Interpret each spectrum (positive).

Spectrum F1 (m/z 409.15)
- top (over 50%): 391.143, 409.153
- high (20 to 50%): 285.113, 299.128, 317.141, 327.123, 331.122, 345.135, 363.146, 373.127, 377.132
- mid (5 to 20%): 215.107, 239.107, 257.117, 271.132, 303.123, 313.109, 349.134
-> No formula scored well. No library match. Retention time: 255 s.

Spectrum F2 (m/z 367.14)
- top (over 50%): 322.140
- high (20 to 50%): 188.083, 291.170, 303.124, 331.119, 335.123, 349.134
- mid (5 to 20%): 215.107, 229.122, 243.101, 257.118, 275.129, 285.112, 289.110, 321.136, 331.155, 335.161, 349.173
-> No formula scored well. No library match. Retention time: 258 s.

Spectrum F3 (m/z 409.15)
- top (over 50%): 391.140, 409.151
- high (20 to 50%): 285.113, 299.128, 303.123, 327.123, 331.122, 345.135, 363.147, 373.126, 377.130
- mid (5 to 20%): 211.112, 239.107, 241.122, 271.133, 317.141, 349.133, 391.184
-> No formula scored well. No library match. Retention time: 263 s.

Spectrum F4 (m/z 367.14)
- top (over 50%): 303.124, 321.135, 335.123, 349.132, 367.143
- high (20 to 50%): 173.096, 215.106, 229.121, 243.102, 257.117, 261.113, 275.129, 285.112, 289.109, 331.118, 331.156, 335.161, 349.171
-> No formula scored well. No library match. Retention time: 263 s.

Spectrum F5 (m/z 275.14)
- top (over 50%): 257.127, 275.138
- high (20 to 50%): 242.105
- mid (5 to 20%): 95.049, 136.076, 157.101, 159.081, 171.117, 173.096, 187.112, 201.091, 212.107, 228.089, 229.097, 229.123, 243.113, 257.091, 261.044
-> Low-mass fragments fit 171.117 C13H15+, 136.076 C8H10NO+, 95.049 C6H7O+. Often a marker: 136.076 (tyrosine immonium); isomers are possible. No formula scored well. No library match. Retention time: 265 s.

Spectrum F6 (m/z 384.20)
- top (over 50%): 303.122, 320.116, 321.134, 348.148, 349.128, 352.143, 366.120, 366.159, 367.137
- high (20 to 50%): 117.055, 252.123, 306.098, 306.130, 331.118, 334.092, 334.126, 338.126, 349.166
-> Low-mass fragments fit 117.055 C5H9O3+. No formula scored well. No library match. Retention time: 266 s.

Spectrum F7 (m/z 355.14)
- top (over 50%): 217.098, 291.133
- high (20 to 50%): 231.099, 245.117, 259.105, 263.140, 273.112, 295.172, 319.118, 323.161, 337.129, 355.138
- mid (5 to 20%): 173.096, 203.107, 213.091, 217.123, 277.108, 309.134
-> No formula scored well. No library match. Retention time: 266 s.

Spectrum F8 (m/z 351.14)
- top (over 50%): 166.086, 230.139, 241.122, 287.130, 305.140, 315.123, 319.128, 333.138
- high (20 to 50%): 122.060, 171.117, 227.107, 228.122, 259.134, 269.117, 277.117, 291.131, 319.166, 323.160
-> Low-mass fragments fit 171.117 C13H15+, 122.060 C7H8NO+. No formula scored well. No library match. Retention time: 268 s.

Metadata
Source given for the study: environmental samples
MS platform: Q Exactive
Study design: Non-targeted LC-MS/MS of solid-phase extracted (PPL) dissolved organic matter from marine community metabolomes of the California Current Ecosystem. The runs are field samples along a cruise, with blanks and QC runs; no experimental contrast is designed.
Material: seawater dissolved organic matter
Method: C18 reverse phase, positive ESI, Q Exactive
Latitude and longitude as deposited: 34.85 N, 121.52 W
Extract: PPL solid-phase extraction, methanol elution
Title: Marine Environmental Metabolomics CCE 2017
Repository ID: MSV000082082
